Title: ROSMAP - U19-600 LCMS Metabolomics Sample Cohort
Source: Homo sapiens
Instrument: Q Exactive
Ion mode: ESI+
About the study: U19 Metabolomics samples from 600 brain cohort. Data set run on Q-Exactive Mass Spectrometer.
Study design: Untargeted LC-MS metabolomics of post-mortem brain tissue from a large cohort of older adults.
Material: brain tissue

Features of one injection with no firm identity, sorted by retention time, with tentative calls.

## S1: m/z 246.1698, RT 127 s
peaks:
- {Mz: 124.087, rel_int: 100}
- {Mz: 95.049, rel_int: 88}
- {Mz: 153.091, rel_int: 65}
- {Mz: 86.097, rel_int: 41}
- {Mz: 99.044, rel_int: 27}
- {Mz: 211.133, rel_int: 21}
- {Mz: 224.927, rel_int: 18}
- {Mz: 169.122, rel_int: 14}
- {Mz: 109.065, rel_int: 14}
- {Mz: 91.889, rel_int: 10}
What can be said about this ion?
The ion is C12H24NO4+. Confidence 1.00.
Annotated peaks: 95.049 C6H7O+; 99.044 C5H7O2+; 109.065 C7H9O+; 153.091 C9H13O2+ loss of C3H11NO2; 169.122 C10H17O2+ loss of C2H7NO2; 211.133 C12H19O3+ loss of H2O + NH3

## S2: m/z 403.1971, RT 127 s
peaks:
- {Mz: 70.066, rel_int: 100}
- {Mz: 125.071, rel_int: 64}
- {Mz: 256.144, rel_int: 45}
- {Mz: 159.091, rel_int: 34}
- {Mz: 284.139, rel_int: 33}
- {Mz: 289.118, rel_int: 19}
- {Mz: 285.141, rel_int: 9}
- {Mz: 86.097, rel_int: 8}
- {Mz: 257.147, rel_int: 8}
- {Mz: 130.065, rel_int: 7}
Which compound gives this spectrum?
[M+H]+ of C20H26N4O5; probably CC(O)C(NC(=O)C(Cc1c[nH]c2ccccc12)NC(=O)C1CCCN1)C(=O)O or a near isomer. Class: Carboxylic acids and derivatives. Confidence 0.74.
Annotated peaks: 70.066 C4H8N+; 86.097 C5H12N+; 125.071 C6H9N2O+; 130.065 C9H8N+; 159.091 C10H11N2+; 256.144 C15H18N3O+
Ranked candidates for C20H26N4O5 [M+H]+: CC(O)C(NC(=O)C(Cc1c[nH]c2ccccc12)NC(=O)C1CCCN1)C(=O)O 0.74; other 0.26

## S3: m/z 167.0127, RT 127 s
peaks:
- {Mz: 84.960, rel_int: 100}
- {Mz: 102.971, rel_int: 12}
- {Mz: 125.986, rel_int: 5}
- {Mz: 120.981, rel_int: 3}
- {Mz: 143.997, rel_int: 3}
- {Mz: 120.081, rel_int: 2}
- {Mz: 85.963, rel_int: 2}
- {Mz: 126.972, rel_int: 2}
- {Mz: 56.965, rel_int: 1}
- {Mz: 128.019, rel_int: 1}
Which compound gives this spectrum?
Likely inorganic or metal-containing ion. Confidence 0.80.

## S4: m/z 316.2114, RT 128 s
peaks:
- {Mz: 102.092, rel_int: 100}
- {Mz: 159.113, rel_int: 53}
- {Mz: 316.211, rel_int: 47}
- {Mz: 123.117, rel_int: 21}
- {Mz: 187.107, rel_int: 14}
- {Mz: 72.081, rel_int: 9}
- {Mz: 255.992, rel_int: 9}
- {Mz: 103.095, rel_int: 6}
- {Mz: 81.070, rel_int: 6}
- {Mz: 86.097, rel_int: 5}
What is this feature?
Tentative composition C16H30NO5+. This scan alone may not settle the call. Confidence 0.75.
Annotated peaks: 72.081 C4H10N+; 81.070 C6H9+; 86.097 C5H12N+; 102.092 C5H12NO+; 123.117 C9H15+; 316.211 precursor

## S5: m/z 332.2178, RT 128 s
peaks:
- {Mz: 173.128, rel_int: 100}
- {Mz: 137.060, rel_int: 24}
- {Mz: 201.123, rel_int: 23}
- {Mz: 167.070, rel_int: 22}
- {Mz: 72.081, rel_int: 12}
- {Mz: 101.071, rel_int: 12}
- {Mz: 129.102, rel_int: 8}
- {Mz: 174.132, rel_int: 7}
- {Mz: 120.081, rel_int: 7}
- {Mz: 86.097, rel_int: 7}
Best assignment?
Likely formula C15H29N3O5 ([M+H]+, ion C15H30N3O5+). Confidence 0.86.
Annotated peaks: 72.081 C4H10N+; 86.097 C5H12N+; 101.071 C4H9N2O+; 120.081 C8H10N+; 129.102 C6H13N2O+; 137.060 C8H9O2+; 167.070 C9H11O3+; 173.128 C8H17N2O2+; 201.123 C9H17N2O3+
Ranked candidates for C15H29N3O5 [M+H]+: Thr-Val-Leu, CC(C)CC(NC(=O)C(NC(=O)C(N)C(C)O)C(C)C)C(=O)O 0.16; Thr-Val-Ile, CCC(C)C(NC(=O)C(NC(=O)C(N)C(C)O)C(C)C)C(=O)O 0.09; other 0.75

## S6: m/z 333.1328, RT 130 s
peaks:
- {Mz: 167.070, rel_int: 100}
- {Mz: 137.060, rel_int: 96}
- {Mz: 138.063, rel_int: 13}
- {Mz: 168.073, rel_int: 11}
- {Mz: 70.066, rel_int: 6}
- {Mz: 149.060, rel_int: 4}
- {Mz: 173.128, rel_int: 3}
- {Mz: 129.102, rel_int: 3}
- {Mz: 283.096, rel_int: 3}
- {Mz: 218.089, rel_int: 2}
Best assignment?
The ion is C18H21O6+. This scan alone may not settle the call. Confidence 0.97.
Annotated peaks: 137.060 C8H9O2+; 149.060 C9H9O2+; 167.070 C9H11O3+

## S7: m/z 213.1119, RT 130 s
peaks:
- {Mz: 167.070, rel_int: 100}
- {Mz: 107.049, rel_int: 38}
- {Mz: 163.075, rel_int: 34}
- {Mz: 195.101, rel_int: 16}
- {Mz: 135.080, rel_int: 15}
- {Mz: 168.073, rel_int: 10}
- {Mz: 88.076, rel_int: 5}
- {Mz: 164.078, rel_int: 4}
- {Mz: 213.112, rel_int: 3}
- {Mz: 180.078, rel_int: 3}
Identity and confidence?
Tentatively 4-(3-hydroxypropyl)-2,6-dimethoxyphenol, COc1cc(CCCO)cc(OC)c1O (C11H16O4, [M+H]+). Class: Phenols. Confidence 0.69.
Annotated peaks: 107.049 C7H7O+; 135.080 C9H11O+ loss of C2H6O3; 163.075 C10H11O2+ loss of CH6O2; 167.070 C9H11O3+ loss of C2H6O; 195.101 C11H15O3+ loss of H2O; 213.112 precursor
Ranked candidates for C11H16O4 [M+H]+: 4-(3-hydroxypropyl)-2,6-dimethoxyphenol, COc1cc(CCCO)cc(OC)c1O 0.69; other 0.31

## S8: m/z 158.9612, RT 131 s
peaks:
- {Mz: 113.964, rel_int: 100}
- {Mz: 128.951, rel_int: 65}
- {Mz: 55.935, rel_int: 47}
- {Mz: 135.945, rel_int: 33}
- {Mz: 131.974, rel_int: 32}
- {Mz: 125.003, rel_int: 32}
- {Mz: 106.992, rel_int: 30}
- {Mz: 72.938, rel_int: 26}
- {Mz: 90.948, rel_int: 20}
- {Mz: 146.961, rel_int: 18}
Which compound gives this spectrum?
Likely inorganic or metal-containing ion. Confidence 0.80.

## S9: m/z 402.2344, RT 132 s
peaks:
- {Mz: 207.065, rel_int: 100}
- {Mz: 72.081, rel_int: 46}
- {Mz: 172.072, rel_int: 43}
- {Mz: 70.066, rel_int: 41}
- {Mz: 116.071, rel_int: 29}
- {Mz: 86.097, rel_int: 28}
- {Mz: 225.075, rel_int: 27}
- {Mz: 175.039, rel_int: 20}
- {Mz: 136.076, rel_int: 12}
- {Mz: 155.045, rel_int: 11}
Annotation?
Tentative composition C17H32N5O6+. Confidence 0.66.
Annotated peaks: 70.066 C4H8N+; 72.081 C4H10N+; 86.097 C5H12N+; 116.071 C5H10NO2+; 136.076 C8H10NO+; 155.045 C6H7N2O3+; 172.072 C6H10N3O3+; 175.039 C10H7O3+; 207.065 C11H11O4+; 225.075 C11H13O5+

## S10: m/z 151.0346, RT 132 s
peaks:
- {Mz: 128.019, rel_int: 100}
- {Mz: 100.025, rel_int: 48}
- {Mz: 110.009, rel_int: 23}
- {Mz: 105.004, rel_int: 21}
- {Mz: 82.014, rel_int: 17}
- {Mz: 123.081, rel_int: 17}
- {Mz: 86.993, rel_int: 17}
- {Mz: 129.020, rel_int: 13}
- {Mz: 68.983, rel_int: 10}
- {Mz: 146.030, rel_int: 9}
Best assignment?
Probably not a sample metabolite as such: magnesium adduct ion, MgC5H7N2O2+. Confidence 0.79.

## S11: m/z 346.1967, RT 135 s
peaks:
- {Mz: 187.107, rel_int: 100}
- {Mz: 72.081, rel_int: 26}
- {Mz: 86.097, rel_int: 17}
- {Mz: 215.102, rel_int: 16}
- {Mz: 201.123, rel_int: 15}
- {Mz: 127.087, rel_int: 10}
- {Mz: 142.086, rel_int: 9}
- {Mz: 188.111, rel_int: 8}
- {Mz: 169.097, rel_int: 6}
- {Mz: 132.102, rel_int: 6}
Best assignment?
[M+H]+ of C15H27N3O6; a weak lead is Asp-Val-Leu, CC(C)CC(NC(=O)C(NC(=O)C(N)CC(=O)O)C(C)C)C(=O)O or something close to it. Confidence 0.51.
Annotated peaks: 72.081 C4H10N+; 86.097 C5H12N+; 127.087 C6H11N2O+; 132.102 C6H14NO2+; 142.086 C7H12NO2+; 169.097 C8H13N2O2+; 187.107 C8H15N2O3+; 201.123 C9H17N2O3+; 215.102 C9H15N2O4+
Ranked candidates for C15H27N3O6 [M+H]+: Asp-Val-Leu, CC(C)CC(NC(=O)C(NC(=O)C(N)CC(=O)O)C(C)C)C(=O)O 0.29; Asp-Val-Ile, CCC(C)C(NC(=O)C(NC(=O)C(N)CC(=O)O)C(C)C)C(=O)O 0.12; other 0.59

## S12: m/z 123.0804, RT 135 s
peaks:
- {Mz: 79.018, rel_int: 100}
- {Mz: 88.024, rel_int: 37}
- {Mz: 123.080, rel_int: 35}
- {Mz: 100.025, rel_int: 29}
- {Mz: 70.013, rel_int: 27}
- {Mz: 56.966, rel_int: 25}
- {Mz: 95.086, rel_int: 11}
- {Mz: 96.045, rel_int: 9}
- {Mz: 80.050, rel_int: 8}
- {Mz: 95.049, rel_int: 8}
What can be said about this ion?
Likely formula C8H10O ([M+H]+, ion C8H11O+).

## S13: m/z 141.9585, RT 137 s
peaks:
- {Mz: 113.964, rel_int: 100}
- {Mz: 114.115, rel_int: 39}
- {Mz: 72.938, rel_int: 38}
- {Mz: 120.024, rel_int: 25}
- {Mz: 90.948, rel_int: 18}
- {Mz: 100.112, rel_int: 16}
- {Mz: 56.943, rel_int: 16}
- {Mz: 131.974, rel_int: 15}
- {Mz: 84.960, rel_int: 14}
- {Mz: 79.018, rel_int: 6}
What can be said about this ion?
Likely inorganic or metal-containing ion. Confidence 0.80.

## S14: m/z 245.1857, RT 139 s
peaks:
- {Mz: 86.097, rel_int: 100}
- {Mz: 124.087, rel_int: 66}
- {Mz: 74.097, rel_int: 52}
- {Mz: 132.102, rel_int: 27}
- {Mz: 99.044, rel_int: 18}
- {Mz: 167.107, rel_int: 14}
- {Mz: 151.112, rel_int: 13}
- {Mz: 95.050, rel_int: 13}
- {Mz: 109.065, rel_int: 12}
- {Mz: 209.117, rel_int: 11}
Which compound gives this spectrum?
Tentative composition C12H25N2O3+. Confidence 0.54.
Annotated peaks: 74.097 C4H12N+; 86.097 C5H12N+; 95.050 C6H7O+; 99.044 C5H7O2+; 109.065 C7H9O+; 132.102 C6H14NO2+; 151.112 C10H15O+ loss of C2H10N2O2; 167.107 C10H15O2+ loss of C2H10N2O

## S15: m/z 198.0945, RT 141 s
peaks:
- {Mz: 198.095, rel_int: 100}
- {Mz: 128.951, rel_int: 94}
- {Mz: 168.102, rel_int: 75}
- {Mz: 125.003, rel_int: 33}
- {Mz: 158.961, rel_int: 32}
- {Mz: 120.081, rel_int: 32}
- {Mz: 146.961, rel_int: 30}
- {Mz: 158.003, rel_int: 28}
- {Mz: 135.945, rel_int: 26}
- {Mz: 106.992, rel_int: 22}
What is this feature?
Low-mass fragments fit 120.081 C8H10N+. Often a marker: 120.081 (phenylalanine immonium); isomers are possible.

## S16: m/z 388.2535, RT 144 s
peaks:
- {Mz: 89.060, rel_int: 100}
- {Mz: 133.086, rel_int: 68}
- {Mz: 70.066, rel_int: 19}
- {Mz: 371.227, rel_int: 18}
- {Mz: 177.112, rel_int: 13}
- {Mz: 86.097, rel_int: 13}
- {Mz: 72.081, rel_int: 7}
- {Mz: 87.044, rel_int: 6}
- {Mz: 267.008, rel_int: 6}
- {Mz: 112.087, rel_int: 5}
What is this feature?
Likely Octaethylene glycol, OCCOCCOCCOCCOCCOCCOCCOCCO (C16H34O9, [M+NH4]+). Class: Organooxygen compounds. Confidence 0.88.
Annotated peaks: 87.044 C4H7O2+; 89.060 C4H9O2+; 133.086 C6H13O3+; 177.112 C8H17O4+; 371.227 C16H35O9+ loss of NH3
Ranked candidates for C16H34O9 [M+NH4]+: Octaethylene glycol, OCCOCCOCCOCCOCCOCCOCCOCCO 0.88; other 0.12

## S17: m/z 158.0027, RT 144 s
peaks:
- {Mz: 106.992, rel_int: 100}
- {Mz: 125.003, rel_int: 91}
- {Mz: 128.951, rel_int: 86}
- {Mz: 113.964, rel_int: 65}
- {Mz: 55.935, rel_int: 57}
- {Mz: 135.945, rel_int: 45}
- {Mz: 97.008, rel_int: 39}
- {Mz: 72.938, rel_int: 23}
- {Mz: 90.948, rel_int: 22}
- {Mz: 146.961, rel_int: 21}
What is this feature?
Probably not a sample metabolite as such: iron adduct ion, FeC5H10O2+. This scan alone may not settle the call. Confidence 0.95.

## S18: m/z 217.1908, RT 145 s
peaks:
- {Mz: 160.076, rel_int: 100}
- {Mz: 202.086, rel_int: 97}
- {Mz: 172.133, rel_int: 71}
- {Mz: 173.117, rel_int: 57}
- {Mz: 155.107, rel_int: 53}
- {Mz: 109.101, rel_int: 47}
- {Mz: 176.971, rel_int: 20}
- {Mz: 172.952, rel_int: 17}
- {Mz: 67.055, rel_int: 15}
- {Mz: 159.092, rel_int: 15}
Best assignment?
Tentative composition C11H25N2O2+. This ion alone may not settle the call. Some main peaks are unassigned, so the spectrum may be mixed.

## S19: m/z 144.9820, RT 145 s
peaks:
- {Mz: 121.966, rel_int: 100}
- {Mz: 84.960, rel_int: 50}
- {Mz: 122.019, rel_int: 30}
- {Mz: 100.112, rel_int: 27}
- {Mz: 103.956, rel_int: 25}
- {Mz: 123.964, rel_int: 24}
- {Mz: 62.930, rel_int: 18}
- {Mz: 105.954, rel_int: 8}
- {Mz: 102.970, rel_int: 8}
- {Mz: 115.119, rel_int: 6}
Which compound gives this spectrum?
Likely inorganic or metal-containing ion. Confidence 0.80.

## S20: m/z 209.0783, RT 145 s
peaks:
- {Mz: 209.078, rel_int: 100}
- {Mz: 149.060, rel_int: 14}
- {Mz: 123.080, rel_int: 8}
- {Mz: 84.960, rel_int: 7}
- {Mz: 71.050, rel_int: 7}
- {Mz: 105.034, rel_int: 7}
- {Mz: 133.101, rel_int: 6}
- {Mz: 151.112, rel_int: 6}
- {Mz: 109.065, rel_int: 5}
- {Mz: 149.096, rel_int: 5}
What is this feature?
Low-mass fragments fit 123.080 C8H11O+, 109.065 C7H9O+.

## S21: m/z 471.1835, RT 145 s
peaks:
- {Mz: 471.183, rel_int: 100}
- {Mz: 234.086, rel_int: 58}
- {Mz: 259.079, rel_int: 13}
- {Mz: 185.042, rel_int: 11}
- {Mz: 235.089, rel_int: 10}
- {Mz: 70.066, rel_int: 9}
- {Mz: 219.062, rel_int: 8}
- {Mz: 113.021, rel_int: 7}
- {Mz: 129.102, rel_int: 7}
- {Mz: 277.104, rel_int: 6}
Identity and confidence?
Low-mass fragments fit 129.102 C6H13N2O+.

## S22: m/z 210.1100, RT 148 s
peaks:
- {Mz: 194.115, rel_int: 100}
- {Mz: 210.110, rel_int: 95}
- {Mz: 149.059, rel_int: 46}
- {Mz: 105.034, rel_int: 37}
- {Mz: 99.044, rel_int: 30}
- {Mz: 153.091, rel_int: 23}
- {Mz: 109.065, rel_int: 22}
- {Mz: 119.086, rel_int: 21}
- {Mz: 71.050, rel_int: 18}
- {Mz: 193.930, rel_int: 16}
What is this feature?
The ion is C9H17NNaO3+. This ion alone may not settle the call.

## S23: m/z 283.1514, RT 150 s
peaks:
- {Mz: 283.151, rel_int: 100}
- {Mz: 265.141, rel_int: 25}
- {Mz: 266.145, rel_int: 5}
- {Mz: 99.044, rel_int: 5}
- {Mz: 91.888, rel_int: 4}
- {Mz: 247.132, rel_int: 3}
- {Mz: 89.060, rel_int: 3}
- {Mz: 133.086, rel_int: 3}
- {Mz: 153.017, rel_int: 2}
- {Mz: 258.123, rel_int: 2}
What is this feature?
Likely formula C13H24O5 ([M+Na]+, ion C13H24NaO5+). This scan alone may not settle the call. Confidence 0.78.
Annotated peaks: 89.060 C4H9O2+; 99.044 C5H7O2+; 133.086 C6H13O3+; 153.017 C5H6NaO4+; 265.141 C13H22NaO4+ loss of H2O; 283.151 precursor

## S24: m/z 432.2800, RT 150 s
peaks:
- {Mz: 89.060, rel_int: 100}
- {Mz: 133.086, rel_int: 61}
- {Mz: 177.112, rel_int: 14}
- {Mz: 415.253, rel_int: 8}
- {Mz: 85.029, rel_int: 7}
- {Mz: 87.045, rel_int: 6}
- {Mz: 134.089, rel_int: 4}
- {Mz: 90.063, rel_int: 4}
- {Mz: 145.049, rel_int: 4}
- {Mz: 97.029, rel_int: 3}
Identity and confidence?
Likely Nonaethylene glycol, OCCOCCOCCOCCOCCOCCOCCOCCOCCO (C18H38O10, [M+NH4]+). Confidence 0.86.
Annotated peaks: 85.029 C4H5O2+; 87.045 C4H7O2+; 89.060 C4H9O2+; 133.086 C6H13O3+; 145.049 C6H9O4+; 177.112 C8H17O4+
Ranked candidates for C18H38O10 [M+NH4]+: Nonaethylene glycol, OCCOCCOCCOCCOCCOCCOCCOCCOCCO 0.86; other 0.14

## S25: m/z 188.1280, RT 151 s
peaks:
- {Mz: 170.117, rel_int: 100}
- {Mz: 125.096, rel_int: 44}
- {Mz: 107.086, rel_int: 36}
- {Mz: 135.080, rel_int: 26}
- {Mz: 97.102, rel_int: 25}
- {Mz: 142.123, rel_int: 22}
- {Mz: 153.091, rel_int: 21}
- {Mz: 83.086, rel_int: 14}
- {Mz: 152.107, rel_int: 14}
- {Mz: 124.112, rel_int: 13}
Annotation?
Tentatively 9-amino-9-oxononanoic acid, NC(=O)CCCCCCCC(=O)O (C9H17NO3, [M+H]+). Class: Fatty Acyls. Confidence 0.51.
Annotated peaks: 83.086 C6H11+; 97.102 C7H13+ loss of C2H5NO3; 107.086 C8H11+ loss of CH7NO3; 124.112 C8H14N+ loss of CH2O2 + H2O; 125.096 C8H13O+ loss of CH5NO2; 135.080 C9H11O+ loss of 2 H2O + NH3; 142.123 C8H16NO+ loss of CH2O2; 152.107 C9H14NO+ loss of 2 H2O; 153.091 C9H13O2+ loss of H2O + NH3; 170.117 C9H16NO2+ loss of H2O
Ranked candidates for C9H17NO3 [M+H]+: 9-amino-9-oxononanoic acid, NC(=O)CCCCCCCC(=O)O 0.51; 8-amino-7-oxononanoic acid, CC(N)C(=O)CCCCCC(=O)O 0.07; 8-amino-2-methyl-8-oxooctanoic acid, CC(CCCCCC(N)=O)C(=O)O 0.05; other 0.37

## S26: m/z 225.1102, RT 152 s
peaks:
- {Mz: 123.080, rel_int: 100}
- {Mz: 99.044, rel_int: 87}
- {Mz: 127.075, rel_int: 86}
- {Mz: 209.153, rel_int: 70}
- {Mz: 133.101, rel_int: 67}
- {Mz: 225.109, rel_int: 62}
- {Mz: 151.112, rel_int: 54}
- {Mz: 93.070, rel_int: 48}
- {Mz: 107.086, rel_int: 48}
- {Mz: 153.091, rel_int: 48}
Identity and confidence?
Tentative composition C10H18NaO4+. The call may need more than this one scan. Confidence 0.53.
Annotated peaks: 93.070 C7H9+; 99.044 C5H7O2+; 107.086 C8H11+; 123.080 C8H11O+; 127.075 C7H11O2+ loss of C3H7NaO2; 133.101 C10H13+ loss of H5NaO4; 151.112 C10H15O+ loss of H3NaO3; 153.091 C9H13O2+ loss of CH5NaO2; 225.109 precursor

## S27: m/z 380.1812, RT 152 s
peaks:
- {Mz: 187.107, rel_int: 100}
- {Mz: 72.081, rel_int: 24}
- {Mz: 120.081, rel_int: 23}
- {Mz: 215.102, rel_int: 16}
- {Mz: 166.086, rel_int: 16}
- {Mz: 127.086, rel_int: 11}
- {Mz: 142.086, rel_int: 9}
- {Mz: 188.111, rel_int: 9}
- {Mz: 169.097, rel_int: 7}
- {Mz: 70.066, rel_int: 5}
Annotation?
[M+H]+ of C18H25N3O6; a weak lead is Asp-Val-Phe, CC(C)C(NC(=O)C(N)CC(=O)O)C(=O)NC(Cc1ccccc1)C(=O)O or something close to it. Confidence 0.68.
Annotated peaks: 70.066 C4H8N+; 72.081 C4H10N+; 120.081 C8H10N+; 127.086 C6H11N2O+; 142.086 C7H12NO2+; 166.086 C9H12NO2+; 169.097 C8H13N2O2+; 187.107 C8H15N2O3+; 215.102 C9H15N2O4+
Ranked candidates for C18H25N3O6 [M+H]+: Asp-Val-Phe, CC(C)C(NC(=O)C(N)CC(=O)O)C(=O)NC(Cc1ccccc1)C(=O)O 0.68; other 0.32

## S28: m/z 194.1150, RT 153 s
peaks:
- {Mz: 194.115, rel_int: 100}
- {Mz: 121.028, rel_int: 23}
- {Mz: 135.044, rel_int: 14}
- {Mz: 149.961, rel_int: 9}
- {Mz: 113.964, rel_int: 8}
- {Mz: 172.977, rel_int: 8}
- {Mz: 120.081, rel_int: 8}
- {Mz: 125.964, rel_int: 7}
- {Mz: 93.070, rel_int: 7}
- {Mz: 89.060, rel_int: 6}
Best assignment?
Low-mass fragments fit 120.081 C8H10N+, 89.060 C4H9O2+. Often a marker: 120.081 (phenylalanine immonium), 89.060 (polyethylene glycol unit); isomers are possible.

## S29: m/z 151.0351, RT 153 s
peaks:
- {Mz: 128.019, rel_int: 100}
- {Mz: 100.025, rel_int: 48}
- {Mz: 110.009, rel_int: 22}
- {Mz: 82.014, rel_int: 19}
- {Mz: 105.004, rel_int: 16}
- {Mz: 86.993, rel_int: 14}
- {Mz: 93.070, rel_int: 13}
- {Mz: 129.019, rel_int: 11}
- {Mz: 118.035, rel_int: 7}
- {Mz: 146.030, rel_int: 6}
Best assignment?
Probably not a sample metabolite as such: magnesium adduct ion, MgC5H7N2O2+. Confidence 0.79.

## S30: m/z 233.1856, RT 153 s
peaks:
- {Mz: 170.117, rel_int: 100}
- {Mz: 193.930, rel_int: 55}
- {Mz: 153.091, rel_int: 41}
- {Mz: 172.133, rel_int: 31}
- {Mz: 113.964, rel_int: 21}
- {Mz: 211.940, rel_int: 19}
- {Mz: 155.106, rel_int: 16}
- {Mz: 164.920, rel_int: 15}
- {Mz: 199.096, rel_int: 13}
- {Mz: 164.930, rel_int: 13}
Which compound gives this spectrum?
Tentative composition C11H25N2O3+. This ion alone may not settle the call. Some main peaks are unassigned, so the spectrum may be mixed.
